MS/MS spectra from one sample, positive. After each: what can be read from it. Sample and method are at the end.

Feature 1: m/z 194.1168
strong (>30%): 58.0649 [C3H8N+] 135.0438 [C8H7O2+ (loss of C3H9N)] 194.1187 [precursor]
medium (5-30%): 107.0509
weak (<5%): 135.0883 152.1127
-> Tentatively (4-carboxyphenyl)methyl-trimethylazanium, C[N+](C)(C)Cc1ccc(C(=O)O)cc1 (C11H16NO2, [M]+).
Structure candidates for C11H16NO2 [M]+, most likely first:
(4-carboxyphenyl)methyl-trimethylazanium, C[N+](C)(C)Cc1ccc(C(=O)O)cc1 0.58
(3-carboxyphenyl)methyl-trimethylazanium, C[N+](C)(C)Cc1cccc(C(=O)O)c1 0.06
not listed 0.36

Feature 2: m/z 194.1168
strong (>30%): 58.0654 [C3H8N+] 135.0445 [C8H7O2+ (loss of C3H9N)] 194.1178 [precursor]
medium (5-30%): 134.1007 134.8938 148.0698
weak (<5%): 90.9894
-> Tentatively (4-carboxyphenyl)methyl-trimethylazanium, C[N+](C)(C)Cc1ccc(C(=O)O)cc1 (C11H16NO2, [M]+).
Structure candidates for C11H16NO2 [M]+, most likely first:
(4-carboxyphenyl)methyl-trimethylazanium, C[N+](C)(C)Cc1ccc(C(=O)O)cc1 0.56
(3-carboxyphenyl)methyl-trimethylazanium, C[N+](C)(C)Cc1cccc(C(=O)O)c1 0.06
not listed 0.38

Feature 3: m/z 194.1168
strong (>30%): 58.0651 [C3H8N+] 107.0493 [C7H7O+ (loss of C4H9NO)] 135.0444 [C8H7O2+ (loss of C3H9N)] 137.0816 194.1172 [precursor]
medium (5-30%): 59.0720 106.0735 148.1082
-> Tentatively (4-carboxyphenyl)methyl-trimethylazanium, C[N+](C)(C)Cc1ccc(C(=O)O)cc1 (C11H16NO2, [M]+).
Structure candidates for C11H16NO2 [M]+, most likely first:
(4-carboxyphenyl)methyl-trimethylazanium, C[N+](C)(C)Cc1ccc(C(=O)O)cc1 0.54
(3-carboxyphenyl)methyl-trimethylazanium, C[N+](C)(C)Cc1cccc(C(=O)O)c1 0.06
not listed 0.40

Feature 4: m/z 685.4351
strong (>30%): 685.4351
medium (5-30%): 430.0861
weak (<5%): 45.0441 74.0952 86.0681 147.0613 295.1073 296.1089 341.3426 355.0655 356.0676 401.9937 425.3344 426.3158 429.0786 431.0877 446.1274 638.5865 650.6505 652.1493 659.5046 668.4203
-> Low-mass fragments fit 74.0952 C4H12N+. Formula: undetermined. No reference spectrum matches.

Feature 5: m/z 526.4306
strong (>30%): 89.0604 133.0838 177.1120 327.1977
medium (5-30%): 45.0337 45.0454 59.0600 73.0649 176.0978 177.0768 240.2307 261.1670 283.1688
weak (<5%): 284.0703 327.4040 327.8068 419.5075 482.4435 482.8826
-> Tentative composition C27H60NO8+. The call may need more than this one scan. Some main peaks are unassigned, so the spectrum may be mixed.

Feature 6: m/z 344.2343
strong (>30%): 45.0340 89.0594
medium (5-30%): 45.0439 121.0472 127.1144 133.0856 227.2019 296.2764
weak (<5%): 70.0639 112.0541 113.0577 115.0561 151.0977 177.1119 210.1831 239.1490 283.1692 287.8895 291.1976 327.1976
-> Low-mass fragments fit 89.0594 C4H9O2+, 45.0340 C2H5O+. Possible markers: 89.0594 (polyethylene glycol unit). Formula: undetermined. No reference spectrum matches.

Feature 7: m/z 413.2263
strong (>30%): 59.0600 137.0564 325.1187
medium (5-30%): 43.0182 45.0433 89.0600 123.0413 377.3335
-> Low-mass fragments fit 89.0600 C4H9O2+, 59.0600 C2H7N2+, 43.0182 C2H3O+. Possible markers: 89.0600 (polyethylene glycol unit). Formula: undetermined. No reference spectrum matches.

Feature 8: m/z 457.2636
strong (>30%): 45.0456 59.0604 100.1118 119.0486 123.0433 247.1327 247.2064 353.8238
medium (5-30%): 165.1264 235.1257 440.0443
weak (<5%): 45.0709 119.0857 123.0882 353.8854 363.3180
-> Low-mass fragments fit 100.1118 C6H14N+, 59.0604 C2H7N2+. Formula: undetermined. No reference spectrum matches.

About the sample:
Organism or sample type: Homo sapiens
Instrument: 6545 Q-TOF LC/MS
Study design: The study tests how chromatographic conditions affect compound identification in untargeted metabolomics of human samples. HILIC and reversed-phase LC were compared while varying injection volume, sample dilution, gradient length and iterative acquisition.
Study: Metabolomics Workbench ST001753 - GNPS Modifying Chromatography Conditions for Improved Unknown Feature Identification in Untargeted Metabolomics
Tags: GNPS
